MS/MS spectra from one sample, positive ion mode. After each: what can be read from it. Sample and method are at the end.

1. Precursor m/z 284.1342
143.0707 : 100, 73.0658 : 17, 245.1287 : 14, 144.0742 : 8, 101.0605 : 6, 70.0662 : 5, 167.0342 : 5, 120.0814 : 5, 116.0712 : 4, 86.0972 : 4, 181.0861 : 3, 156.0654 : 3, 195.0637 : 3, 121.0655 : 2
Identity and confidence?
By mass alone: 101.0605 C5H9O2+. Tentative formulas, best first: C10H22NO8+ (58% of fragment height). Retention time: 3.8 min.

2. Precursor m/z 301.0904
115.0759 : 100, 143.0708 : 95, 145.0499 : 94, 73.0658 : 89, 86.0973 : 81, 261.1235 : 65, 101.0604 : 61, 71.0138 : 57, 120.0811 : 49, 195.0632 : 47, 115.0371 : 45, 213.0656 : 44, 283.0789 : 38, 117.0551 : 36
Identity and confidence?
By mass alone: 120.0811 C8H10N+, 117.0551 C5H9O3+, 115.0759 C6H11O2+, 101.0604 C5H9O2+, 86.0973 C5H12N+. Retention time: 3.8 min.

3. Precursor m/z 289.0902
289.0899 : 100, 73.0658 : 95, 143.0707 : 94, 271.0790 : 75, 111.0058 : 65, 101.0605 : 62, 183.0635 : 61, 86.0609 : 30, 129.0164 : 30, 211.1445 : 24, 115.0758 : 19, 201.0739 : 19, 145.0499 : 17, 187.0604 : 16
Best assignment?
By mass alone: 115.0758 C6H11O2+, 101.0605 C5H9O2+, 86.0609 C4H8NO+. Retention time: 3.8 min.

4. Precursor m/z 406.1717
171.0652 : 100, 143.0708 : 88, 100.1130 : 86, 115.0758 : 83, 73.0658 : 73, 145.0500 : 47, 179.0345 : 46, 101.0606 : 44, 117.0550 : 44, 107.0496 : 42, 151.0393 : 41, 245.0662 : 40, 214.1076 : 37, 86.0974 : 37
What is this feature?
By mass alone: 117.0550 C5H9O3+, 115.0758 C6H11O2+, 107.0496 C7H7O+, 101.0606 C5H9O2+, 100.1130 C6H14N+, 86.0974 C5H12N+. Tentative formulas, best first: C17H28NO10+ (90% of fragment height). Retention time: 3.8 min.

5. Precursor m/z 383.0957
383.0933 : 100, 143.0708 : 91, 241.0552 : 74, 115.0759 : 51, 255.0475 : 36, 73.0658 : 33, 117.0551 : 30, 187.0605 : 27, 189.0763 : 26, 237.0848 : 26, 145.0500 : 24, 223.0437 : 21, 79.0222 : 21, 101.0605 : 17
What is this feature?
By mass alone: 117.0551 C5H9O3+, 115.0759 C6H11O2+, 101.0605 C5H9O2+. Retention time: 3.8 min.

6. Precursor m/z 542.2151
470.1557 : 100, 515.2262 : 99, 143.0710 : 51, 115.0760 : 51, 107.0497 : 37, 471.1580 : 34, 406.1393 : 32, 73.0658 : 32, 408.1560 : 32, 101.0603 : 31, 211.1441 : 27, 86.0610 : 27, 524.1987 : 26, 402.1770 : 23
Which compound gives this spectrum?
By mass alone: 115.0760 C6H11O2+, 107.0497 C7H7O+, 101.0603 C5H9O2+, 86.0610 C4H8NO+, 73.0658 C4H9O+. Retention time: 3.8 min.

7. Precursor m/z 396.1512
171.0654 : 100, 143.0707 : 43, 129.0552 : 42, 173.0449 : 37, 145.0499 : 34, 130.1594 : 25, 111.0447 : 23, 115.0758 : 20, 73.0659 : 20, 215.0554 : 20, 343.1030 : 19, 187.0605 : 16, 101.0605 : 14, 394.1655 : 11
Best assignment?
By mass alone: 130.1594 C8H20N+, 129.0552 C6H9O3+, 115.0758 C6H11O2+, 111.0447 C6H7O2+, 101.0605 C5H9O2+. Tentative formulas, best first: C16H30NO6S2+ (82% of fragment height). Retention time: 3.9 min.

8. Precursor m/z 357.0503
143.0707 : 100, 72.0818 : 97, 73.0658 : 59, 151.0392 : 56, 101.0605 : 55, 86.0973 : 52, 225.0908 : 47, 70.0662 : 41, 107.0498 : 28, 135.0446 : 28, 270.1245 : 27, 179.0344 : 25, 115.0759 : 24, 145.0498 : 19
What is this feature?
By mass alone: 115.0759 C6H11O2+, 107.0498 C7H7O+, 101.0605 C5H9O2+, 86.0973 C5H12N+. Retention time: 3.9 min.

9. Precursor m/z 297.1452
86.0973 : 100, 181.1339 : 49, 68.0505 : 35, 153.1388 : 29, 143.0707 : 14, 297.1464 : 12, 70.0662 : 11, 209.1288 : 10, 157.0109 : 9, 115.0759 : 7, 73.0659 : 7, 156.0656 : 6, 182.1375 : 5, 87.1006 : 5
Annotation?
By mass alone: 153.1388 C9H17N2+, 115.0759 C6H11O2+, 86.0973 C5H12N+. Retention time: 3.9 min.

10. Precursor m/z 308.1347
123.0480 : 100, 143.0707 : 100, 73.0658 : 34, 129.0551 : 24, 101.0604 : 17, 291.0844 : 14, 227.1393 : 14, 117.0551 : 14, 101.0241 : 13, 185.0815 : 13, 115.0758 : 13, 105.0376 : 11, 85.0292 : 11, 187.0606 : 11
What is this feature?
By mass alone: 129.0551 C6H9O3+, 117.0551 C5H9O3+, 115.0758 C6H11O2+, 101.0604 C5H9O2+, 101.0241 C4H5O3+, 85.0292 C4H5O2+. Retention time: 3.9 min.

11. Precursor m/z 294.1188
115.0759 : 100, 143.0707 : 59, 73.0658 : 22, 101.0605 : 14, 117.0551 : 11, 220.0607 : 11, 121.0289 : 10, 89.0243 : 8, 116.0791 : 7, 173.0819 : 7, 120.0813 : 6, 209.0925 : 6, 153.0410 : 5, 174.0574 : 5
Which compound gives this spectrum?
By mass alone: 117.0551 C5H9O3+, 115.0759 C6H11O2+, 101.0605 C5H9O2+, 89.0243 C3H5O3+. Tentative formulas, best first: C11H20NO8+ (72% of fragment height); C12H24NO3S2+ (63% of fragment height). Retention time: 3.9 min.

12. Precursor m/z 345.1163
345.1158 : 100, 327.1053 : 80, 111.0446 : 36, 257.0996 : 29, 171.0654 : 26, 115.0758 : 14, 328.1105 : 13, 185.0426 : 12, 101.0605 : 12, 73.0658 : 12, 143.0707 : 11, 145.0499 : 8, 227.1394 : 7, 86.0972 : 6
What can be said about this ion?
By mass alone: 115.0758 C6H11O2+, 111.0446 C6H7O2+, 101.0605 C5H9O2+, 86.0972 C5H12N+. Retention time: 3.9 min.

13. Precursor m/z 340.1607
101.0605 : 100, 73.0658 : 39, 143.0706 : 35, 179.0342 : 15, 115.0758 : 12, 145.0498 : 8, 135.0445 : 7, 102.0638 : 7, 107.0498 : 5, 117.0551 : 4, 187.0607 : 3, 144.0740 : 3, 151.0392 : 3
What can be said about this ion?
By mass alone: 115.0758 C6H11O2+, 107.0498 C7H7O+, 101.0605 C5H9O2+. Retention time: 3.9 min.

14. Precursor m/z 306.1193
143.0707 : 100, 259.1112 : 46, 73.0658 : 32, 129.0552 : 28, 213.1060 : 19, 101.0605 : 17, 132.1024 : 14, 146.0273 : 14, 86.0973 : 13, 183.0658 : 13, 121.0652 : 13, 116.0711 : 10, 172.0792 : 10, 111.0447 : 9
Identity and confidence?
Best ion formula, uncertain: C12H20NO8+. This spectrum alone may not be enough to confirm it. Confidence 0.56. Retention time: 3.9 min.
Possible structures for C12H19NO8 [M+H]+ (probability): CC(C)CC(NC(=O)C(O)(CC(=O)O)CC(=O)O)C(=O)O (in silico), p=0.06 | CC(C)CC(NC(=O)CC(O)(CC(=O)O)C(=O)O)C(=O)O (in silico), p=0.04 | not listed, p=0.90
Assigned peaks: m/z 73.0658 C4H9O+ | m/z 86.0973 C5H12N+ | m/z 101.0605 C5H9O2+ | m/z 111.0447 C6H7O2+ | m/z 116.0711 C5H10NO2+ | m/z 121.0652 C8H9O+ | m/z 129.0552 C6H9O3+ | m/z 132.1024 C6H14NO2+ | m/z 183.0658 C9H11O4+

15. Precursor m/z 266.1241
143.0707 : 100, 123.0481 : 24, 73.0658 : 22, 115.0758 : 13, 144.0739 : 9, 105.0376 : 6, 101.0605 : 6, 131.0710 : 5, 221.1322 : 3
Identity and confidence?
By mass alone: 115.0758 C6H11O2+, 101.0605 C5H9O2+. Tentative formulas, best first: C10H20NO7+ (42% of fragment height). Retention time: 3.9 min.

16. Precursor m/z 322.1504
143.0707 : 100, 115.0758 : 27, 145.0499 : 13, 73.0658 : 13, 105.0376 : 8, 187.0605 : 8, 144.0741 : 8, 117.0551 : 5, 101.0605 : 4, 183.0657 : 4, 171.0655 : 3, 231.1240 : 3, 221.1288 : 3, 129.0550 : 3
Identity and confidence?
Best ion formula, uncertain: C13H24NO8+. Confidence 0.55. Retention time: 3.9 min.
Assigned peaks: m/z 73.0658 C4H9O+ | m/z 101.0605 C5H9O2+ | m/z 115.0758 C6H11O2+ | m/z 117.0551 C5H9O3+ | m/z 145.0499 C6H9O4+ | m/z 187.0605 C8H11O5+

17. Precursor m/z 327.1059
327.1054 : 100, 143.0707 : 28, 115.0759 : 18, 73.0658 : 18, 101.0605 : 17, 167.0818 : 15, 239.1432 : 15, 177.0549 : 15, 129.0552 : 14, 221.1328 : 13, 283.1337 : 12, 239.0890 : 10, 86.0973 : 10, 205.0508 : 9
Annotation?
By mass alone: 129.0552 C6H9O3+, 115.0759 C6H11O2+, 101.0605 C5H9O2+, 86.0973 C5H12N+. Retention time: 3.9 min.

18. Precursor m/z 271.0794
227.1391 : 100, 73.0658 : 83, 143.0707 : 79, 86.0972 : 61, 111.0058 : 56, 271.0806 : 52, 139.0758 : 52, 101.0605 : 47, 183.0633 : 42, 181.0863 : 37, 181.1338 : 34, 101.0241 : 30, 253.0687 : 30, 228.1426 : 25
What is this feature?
By mass alone: 101.0605 C5H9O2+, 101.0241 C4H5O3+. Retention time: 3.9 min.

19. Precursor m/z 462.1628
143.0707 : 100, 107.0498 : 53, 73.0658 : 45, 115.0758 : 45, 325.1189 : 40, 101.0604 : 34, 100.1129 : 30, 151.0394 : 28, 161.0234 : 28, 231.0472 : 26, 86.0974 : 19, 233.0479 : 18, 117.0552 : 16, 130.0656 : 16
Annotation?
By mass alone: 130.0656 C9H8N+, 117.0552 C5H9O3+, 115.0758 C6H11O2+, 107.0498 C7H7O+, 101.0604 C5H9O2+, 100.1129 C6H14N+, 86.0974 C5H12N+. Retention time: 3.9 min.

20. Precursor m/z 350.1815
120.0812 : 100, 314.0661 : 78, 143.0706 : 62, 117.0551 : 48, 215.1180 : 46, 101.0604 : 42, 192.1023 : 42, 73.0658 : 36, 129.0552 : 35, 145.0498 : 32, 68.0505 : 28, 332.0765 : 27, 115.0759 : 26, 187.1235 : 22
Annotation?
By mass alone: 129.0552 C6H9O3+, 120.0812 C8H10N+, 117.0551 C5H9O3+, 115.0759 C6H11O2+, 101.0604 C5H9O2+. Retention time: 3.9 min.

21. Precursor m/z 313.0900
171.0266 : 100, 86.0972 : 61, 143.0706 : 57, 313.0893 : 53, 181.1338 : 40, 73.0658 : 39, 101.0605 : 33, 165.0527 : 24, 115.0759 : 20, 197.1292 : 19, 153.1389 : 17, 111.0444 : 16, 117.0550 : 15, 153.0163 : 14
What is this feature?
By mass alone: 117.0550 C5H9O3+, 115.0759 C6H11O2+, 111.0444 C6H7O2+, 101.0605 C5H9O2+, 86.0972 C5H12N+. Retention time: 3.9 min.

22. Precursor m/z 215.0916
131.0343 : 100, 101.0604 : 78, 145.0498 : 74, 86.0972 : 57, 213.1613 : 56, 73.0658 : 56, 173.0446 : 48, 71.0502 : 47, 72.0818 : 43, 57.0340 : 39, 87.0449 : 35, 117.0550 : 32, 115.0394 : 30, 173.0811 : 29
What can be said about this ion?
Precursor loses C2H2O to 173.0811, C3H6 to 173.0446. By mass alone: 117.0550 C5H9O3+, 115.0394 C5H7O3+, 101.0604 C5H9O2+, 87.0449 C4H7O2+, 57.0340 C3H5O+. Retention time: 3.9 min.

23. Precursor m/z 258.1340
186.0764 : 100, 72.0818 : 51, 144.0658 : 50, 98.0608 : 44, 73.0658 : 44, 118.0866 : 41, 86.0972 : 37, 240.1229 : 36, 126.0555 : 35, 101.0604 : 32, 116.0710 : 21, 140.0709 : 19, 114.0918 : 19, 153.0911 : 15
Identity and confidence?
Best ion formula, uncertain: C12H20NO5+. Confidence 0.72. Retention time: 3.9 min.
Assigned peaks: m/z 72.0818 C4H10N+ | m/z 73.0658 C4H9O+ | m/z 86.0972 C5H12N+ | m/z 98.0608 C5H8NO+ | m/z 101.0604 C5H9O2+ | m/z 114.0918 C6H12NO+ | m/z 116.0710 C5H10NO2+ | m/z 118.0866 C5H12NO2+ | m/z 126.0555 C6H8NO2+ | m/z 140.0709 C7H10NO2+ | m/z 144.0658 C6H10NO3+ | m/z 153.0911 C9H13O2+ | m/z 186.0764 C8H12NO4+ | m/z 240.1229 C12H18NO4+

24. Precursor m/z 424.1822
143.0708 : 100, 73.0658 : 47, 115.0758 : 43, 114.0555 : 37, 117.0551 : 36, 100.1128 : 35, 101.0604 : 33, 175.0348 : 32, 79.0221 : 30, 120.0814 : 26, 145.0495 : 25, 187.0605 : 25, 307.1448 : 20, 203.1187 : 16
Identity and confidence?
By mass alone: 120.0814 C8H10N+, 117.0551 C5H9O3+, 115.0758 C6H11O2+, 114.0555 C5H8NO2+, 101.0604 C5H9O2+, 100.1128 C6H14N+. Retention time: 3.9 min.

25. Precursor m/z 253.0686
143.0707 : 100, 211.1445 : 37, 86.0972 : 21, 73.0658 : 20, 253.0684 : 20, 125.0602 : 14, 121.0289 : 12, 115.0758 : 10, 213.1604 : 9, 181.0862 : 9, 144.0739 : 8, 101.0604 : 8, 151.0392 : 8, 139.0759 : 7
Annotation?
By mass alone: 125.0602 C7H9O2+, 115.0758 C6H11O2+, 101.0604 C5H9O2+. Retention time: 4.0 min.

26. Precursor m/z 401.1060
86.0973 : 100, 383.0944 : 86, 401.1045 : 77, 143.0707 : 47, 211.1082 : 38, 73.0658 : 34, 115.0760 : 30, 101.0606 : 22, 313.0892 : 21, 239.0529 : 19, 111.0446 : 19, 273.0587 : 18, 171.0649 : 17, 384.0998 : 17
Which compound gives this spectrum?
By mass alone: 115.0760 C6H11O2+, 111.0446 C6H7O2+, 101.0606 C5H9O2+, 86.0973 C5H12N+. Retention time: 4.0 min.

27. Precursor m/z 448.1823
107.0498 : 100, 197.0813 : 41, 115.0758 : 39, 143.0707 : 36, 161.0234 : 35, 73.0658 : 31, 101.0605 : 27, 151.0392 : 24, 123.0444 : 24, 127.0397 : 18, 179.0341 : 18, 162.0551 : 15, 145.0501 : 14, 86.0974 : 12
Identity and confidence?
By mass alone: 145.0501 C6H9O4+, 127.0397 C6H7O3+, 123.0444 C7H7O2+, 115.0758 C6H11O2+, 107.0498 C7H7O+, 101.0605 C5H9O2+, 86.0974 C5H12N+. Tentative formulas, best first: C19H30NO11+ (90% of fragment height). Retention time: 4.0 min.

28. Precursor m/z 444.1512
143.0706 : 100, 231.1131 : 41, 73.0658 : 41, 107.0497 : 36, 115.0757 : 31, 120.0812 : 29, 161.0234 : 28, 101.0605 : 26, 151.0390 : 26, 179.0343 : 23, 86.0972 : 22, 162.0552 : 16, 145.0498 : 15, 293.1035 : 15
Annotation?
By mass alone: 120.0812 C8H10N+, 115.0757 C6H11O2+, 107.0497 C7H7O+, 101.0605 C5H9O2+, 86.0972 C5H12N+. Retention time: 4.0 min.

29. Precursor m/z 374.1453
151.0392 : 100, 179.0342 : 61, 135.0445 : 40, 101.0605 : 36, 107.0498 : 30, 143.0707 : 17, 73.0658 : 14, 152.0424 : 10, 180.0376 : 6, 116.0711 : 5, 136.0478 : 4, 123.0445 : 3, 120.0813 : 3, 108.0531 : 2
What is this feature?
By mass alone: 107.0498 C7H7O+, 101.0605 C5H9O2+. Retention time: 4.0 min.

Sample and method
Sample origin: Fusarium fujikuroi
Mass spectrometer: Q Exactive
Run details: medium: high-nitrogen ICI medium (60 mM NH4NO3); material: culture extract; treatment: conditioned medium of R. solanacearum GMI1000 (ralsolamycin producer)
Project: Fusarium
Tags: Co-Culture 10% ICI 100% ICI
Repository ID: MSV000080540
